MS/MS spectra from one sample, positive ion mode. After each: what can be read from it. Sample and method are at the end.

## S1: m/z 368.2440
[79.055,126] (C6H7+)
[81.070,248] (C6H9+)
[91.055,85] (C7H7+)
[93.070,155] (C7H9+)
[95.050,160] (C6H7O+)
[95.086,214] (C7H11+)
[97.065,101] (C6H9O+)
[105.070,94] (C8H9+)
[107.086,188] (C8H11+)
[109.065,298] (C7H9O+)
[109.101,119] (C8H13+)
[119.086,91] (C9H11+)
[121.101,137] (C9H13+)
[123.081,356] (C8H11O+)
[125.096,132] (C8H13O+)
[127.075,83] (C7H11O2+)
[131.086,82] (C10H11+)
[133.101,94] (C10H13+)
[145.101,83] (C11H13+)
[149.098,94]
[163.112,100] (C11H15O+)
[221.154,154] (C14H21O2+)
[273.189,87]
[277.216,141] (C18H29O2+ (C2H5NO3 lost))
[290.212,86] (C18H28NO2+ (C2H6O3 lost))
[291.200,190]
[308.222,99] (C18H30NO3+ (C2H4O2 lost))
[368.243,1000] (precursor)
Assignment: Best ion formula, uncertain: C20H34NO5+. Confidence 0.80. RT = 253 s

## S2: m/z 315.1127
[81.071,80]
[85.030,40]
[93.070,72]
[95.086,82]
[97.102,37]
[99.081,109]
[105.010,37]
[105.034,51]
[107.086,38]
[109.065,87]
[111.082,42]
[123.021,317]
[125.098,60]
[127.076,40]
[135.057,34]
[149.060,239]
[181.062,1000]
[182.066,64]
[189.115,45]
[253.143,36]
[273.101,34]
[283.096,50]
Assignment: Low-mass fragments fit 109.065 C7H9O+, 99.081 C6H11O+, 95.086 C7H11+, 93.070 C7H9+, 81.071 C6H9+. No formula scored well. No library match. RT = 241 s

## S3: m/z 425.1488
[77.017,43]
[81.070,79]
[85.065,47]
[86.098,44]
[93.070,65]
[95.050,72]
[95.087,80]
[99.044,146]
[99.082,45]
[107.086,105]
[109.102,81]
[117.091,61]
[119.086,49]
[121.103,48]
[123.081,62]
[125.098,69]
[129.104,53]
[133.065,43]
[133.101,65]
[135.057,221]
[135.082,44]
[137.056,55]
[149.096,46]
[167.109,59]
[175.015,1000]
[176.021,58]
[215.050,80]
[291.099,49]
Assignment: Low-mass fragments fit 133.101 C10H13+, 123.081 C8H11O+, 117.091 C6H13O2+, 109.102 C8H13+, 107.086 C8H11+, 99.044 C5H7O2+, 95.050 C6H7O+, 93.070 C7H9+, 81.070 C6H9+. No formula scored well. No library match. RT = 280 s

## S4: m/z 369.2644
[79.055,121] (C6H7+)
[81.070,283] (C6H9+)
[83.087,148]
[93.070,136] (C7H9+)
[95.050,214] (C6H7O+)
[95.086,271] (C7H11+)
[97.102,230] (C7H13+)
[107.086,206] (C8H11+)
[109.065,108] (C7H9O+)
[109.101,248] (C8H13+)
[119.087,158]
[121.101,125] (C9H13+)
[123.081,148] (C8H11O+)
[125.096,348] (C8H13O+)
[133.103,111]
[137.096,131] (C9H13O+)
[147.117,108] (C11H15+)
[151.112,124] (C10H15O+)
[153.091,120] (C9H13O2+)
[163.112,112] (C11H15O+)
[165.091,140] (C10H13O2+)
[165.127,441] (C11H17O+)
[167.070,134] (C9H11O3+)
[167.107,116] (C10H15O2+)
[189.112,259] (C9H17O4+)
[277.216,1000] (C18H29O2+ (C3H8O3 lost))
[278.219,218]
[295.232,118]
Assignment: Best ion formula, uncertain: C21H37O5+. Confidence 0.80. RT = 232 s

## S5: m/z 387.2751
[79.055,313] (C6H7+)
[81.070,341] (C6H9+)
[83.086,310] (C6H11+)
[85.102,222] (C6H13+)
[93.070,209] (C7H9+)
[95.086,288] (C7H11+)
[97.102,833] (C7H13+)
[107.086,417] (C8H11+)
[109.101,123] (C8H13+)
[113.096,319] (C7H13O+)
[119.086,96] (C9H11+)
[121.101,262] (C9H13+)
[125.096,1000] (C8H13O+)
[126.100,96]
[139.112,221] (C9H15O+)
[143.107,141] (C8H15O2+)
[147.117,115] (C11H15+)
[149.096,108] (C10H13O+)
[153.091,98] (C9H13O2+)
[165.127,163] (C11H17O+)
[171.102,141] (C9H15O3+)
[183.138,103] (C11H19O2+)
[185.118,122] (C10H17O3+)
[189.112,685] (C9H17O4+)
[227.127,133] (C12H19O4+)
[277.216,607] (C18H29O2+)
[278.219,134]
[295.226,264] (C18H31O3+ (C3H8O3 lost))
Assignment: Best ion formula, uncertain: C21H39O6+. This ion alone may not settle the call. Confidence 0.53. RT = 233 s

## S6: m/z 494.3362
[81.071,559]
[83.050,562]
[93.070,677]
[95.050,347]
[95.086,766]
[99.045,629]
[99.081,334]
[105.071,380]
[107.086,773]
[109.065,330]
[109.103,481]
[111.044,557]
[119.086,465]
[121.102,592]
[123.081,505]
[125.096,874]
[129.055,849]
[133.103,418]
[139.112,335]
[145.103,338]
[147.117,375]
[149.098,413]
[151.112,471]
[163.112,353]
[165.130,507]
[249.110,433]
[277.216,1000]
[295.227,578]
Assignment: Low-mass fragments fit 163.112 C11H15O+, 147.117 C11H15+, 139.112 C9H15O+, 129.055 C6H9O3+, 125.096 C8H13O+, 123.081 C8H11O+, 121.102 C9H13+, 119.086 C9H11+, 111.044 C6H7O2+, 109.065 C7H9O+, 107.086 C8H11+, 99.081 C6H11O+, 99.045 C5H7O2+, 95.086 C7H11+, 95.050 C6H7O+, 93.070 C7H9+, 83.050 C5H7O+, 81.071 C6H9+. No formula scored well. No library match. RT = 262 s

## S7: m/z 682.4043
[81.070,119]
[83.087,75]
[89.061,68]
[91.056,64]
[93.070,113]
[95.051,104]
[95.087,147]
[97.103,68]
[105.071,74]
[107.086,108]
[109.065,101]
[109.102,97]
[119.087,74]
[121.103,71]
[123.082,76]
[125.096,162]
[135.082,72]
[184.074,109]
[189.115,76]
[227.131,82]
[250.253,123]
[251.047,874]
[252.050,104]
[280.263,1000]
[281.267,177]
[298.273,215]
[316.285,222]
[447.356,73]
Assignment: Low-mass fragments fit 125.096 C8H13O+, 109.102 C8H13+, 109.065 C7H9O+, 107.086 C8H11+, 93.070 C7H9+, 81.070 C6H9+. No formula scored well. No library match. RT = 275 s

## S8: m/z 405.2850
[81.069,156] (C6H9+)
[85.101,128] (C6H13+)
[93.069,133] (C7H9+)
[95.048,77] (C6H7O+)
[95.085,237] (C7H11+)
[97.100,96] (C7H13+)
[99.080,78] (C6H11O+)
[107.086,128] (C8H11+)
[109.101,148] (C8H13+)
[113.096,207] (C7H13O+)
[121.101,180] (C9H13+)
[125.096,133] (C8H13O+)
[139.112,149] (C9H15O+)
[147.117,128] (C11H15+)
[151.112,91] (C10H15O+)
[155.106,89] (C9H15O2+)
[165.127,251] (C11H17O+)
[217.143,102] (C11H21O4+)
[229.143,126] (C12H21O4+)
[241.143,90]
[259.154,126] (C13H23O5+)
[277.216,1000] (C18H29O2+)
[278.219,242]
[295.226,254] (C18H31O3+)
[351.253,144] (C21H35O4+ (3 H2O lost))
[369.263,227] (C21H37O5+ (2 H2O lost))
[371.242,143] (C20H35O6+ (CH6O lost))
[387.275,148] (C21H39O6+ (H2O lost))
Assignment: A weak lead: MG 18:1;O3, C21H40O7, [M+H]+. Confidence 0.53. RT = 251 s

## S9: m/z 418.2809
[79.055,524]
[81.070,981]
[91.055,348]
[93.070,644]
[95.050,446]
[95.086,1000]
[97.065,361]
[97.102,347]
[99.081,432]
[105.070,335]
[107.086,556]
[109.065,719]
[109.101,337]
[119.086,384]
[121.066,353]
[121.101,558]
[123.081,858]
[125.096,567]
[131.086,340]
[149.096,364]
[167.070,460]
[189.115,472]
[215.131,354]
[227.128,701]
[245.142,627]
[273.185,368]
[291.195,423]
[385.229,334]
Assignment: Ranked ion formulas (unconfirmed): C21H40NO7+, score 0.52. If C21H40NO7+: assigned ions: 291.195 C18H27O3+, 273.185 C18H25O2+, 227.128 C12H19O4+, 167.070 C9H11O3+, 149.096 C10H13O+, 131.086 C10H11+, 125.096 C8H13O+, 123.081 C8H11O+, 121.101 C9H13+, 119.086 C9H11+, 109.101 C8H13+, 109.065 C7H9O+, 107.086 C8H11+, 105.070 C8H9+, 99.081 C6H11O+, 97.102 C7H13+, 97.065 C6H9O+, 95.086 C7H11+, 95.050 C6H7O+, 93.070 C7H9+, 91.055 C7H7+, 81.070 C6H9+, 79.055 C6H7+. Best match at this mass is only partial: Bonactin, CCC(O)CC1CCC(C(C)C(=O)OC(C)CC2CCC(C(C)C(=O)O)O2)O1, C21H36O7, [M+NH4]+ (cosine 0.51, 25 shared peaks). RT = 233 s

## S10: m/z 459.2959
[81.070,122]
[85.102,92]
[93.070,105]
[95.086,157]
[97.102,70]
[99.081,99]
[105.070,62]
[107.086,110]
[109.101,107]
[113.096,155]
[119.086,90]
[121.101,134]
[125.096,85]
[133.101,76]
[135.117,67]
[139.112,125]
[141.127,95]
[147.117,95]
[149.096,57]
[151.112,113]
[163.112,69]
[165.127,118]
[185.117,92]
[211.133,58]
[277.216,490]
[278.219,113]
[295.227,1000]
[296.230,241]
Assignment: Ranked ion formulas (unconfirmed): C24H43O8+, score 0.71; C25H39N4O4+, score 0.15. Top candidate: [M+H]+ of C24H42O8. If C24H43O8+: peaks explained: 295.227 C18H31O3+, 277.216 C18H29O2+, 211.133 C12H19O3+, 185.117 C10H17O3+, 165.127 C11H17O+, 163.112 C11H15O+, 151.112 C10H15O+, 149.096 C10H13O+, 147.117 C11H15+, 141.127 C9H17O+, 139.112 C9H15O+, 135.117 C10H15+, 133.101 C10H13+, 125.096 C8H13O+, 121.101 C9H13+, 119.086 C9H11+, 113.096 C7H13O+, 109.101 C8H13+, 107.086 C8H11+, 105.070 C8H9+, 99.081 C6H11O+, 97.102 C7H13+, 95.086 C7H11+, 93.070 C7H9+, 85.102 C6H13+, 81.070 C6H9+. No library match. RT = 283 s

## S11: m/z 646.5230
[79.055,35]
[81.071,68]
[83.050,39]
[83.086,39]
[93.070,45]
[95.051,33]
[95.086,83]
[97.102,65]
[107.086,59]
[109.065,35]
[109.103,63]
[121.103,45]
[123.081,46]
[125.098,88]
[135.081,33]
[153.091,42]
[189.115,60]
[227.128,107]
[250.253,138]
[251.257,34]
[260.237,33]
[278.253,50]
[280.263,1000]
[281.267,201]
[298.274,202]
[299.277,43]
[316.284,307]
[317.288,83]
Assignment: Low-mass fragments fit 107.086 C8H11+, 97.102 C7H13+, 95.086 C7H11+. No formula scored well. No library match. RT = 272 s

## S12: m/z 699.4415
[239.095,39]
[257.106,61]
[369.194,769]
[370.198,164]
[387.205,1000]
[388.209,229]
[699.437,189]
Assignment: No formula scored well. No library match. RT = 248 s

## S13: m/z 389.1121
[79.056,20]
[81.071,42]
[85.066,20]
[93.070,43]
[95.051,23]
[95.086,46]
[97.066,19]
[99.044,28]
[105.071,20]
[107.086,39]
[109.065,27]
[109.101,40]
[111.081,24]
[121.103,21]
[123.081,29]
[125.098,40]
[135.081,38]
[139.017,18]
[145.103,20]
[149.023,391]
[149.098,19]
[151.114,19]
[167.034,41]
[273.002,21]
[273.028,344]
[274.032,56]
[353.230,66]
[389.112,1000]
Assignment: Low-mass fragments fit 135.081 C9H11O+, 123.081 C8H11O+, 111.081 C7H11O+, 109.101 C8H13+, 109.065 C7H9O+, 107.086 C8H11+, 99.044 C5H7O2+, 95.086 C7H11+, 93.070 C7H9+, 81.071 C6H9+. No formula scored well. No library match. RT = 267 s

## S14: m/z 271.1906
[79.055,37]
[81.070,392] (C6H9+)
[83.086,104] (C6H11+)
[93.070,60] (C7H9+)
[95.086,486] (C7H11+)
[96.089,38]
[97.065,38]
[97.102,70] (C7H13+)
[107.086,67] (C8H11+)
[109.102,76] (C8H13+)
[111.081,39]
[117.055,44] (C5H9O3+)
[121.101,84] (C9H13+)
[125.096,42] (C8H13O+)
[133.101,59] (C10H13+)
[135.117,39]
[137.132,276] (C10H17+)
[138.135,43]
[139.112,38]
[151.112,50] (C10H15O+)
[155.143,136] (C10H19O+)
[163.148,49] (C12H19+)
[237.185,46]
[240.232,1000]
[241.235,192]
[245.138,53]
[254.248,131]
[271.190,790] (precursor)
Assignment: Ion C15H27O4+, likely [M+H]+ of C15H26O4; structure open. Confidence 0.74. RT = 260 s.
Chance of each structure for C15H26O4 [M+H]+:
Ethylene brassylate, O=C1CCCCCCCCCCCC(=O)OCCO1, p=42%
methyl 12-acetyloxydodec-10-enoate, COC(=O)CCCCCCCCC=CCOC(C)=O, p=9%
other, p=49%

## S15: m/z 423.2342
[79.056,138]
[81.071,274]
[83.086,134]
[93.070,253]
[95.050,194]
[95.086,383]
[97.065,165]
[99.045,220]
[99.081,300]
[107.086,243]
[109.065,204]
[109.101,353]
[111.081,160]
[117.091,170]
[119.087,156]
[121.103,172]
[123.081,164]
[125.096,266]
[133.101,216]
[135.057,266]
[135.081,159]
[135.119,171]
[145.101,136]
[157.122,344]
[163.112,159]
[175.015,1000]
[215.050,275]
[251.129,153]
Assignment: Low-mass fragments fit 163.112 C11H15O+, 145.101 C11H13+, 135.081 C9H11O+, 133.101 C10H13+, 123.081 C8H11O+, 117.091 C6H13O2+, 111.081 C7H11O+, 109.101 C8H13+, 109.065 C7H9O+, 107.086 C8H11+, 99.081 C6H11O+, 99.045 C5H7O2+, 97.065 C6H9O+, 95.086 C7H11+, 95.050 C6H7O+, 93.070 C7H9+, 83.086 C6H11+, 81.071 C6H9+. No formula scored well. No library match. RT = 276 s

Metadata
Listed for the study as a whole: Homo sapiens, environmental samples
Instrument: Orbitrap (Q-Exactive)
Preparation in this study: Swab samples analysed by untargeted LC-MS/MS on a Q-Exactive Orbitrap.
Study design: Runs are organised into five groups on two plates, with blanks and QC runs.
Material: swab
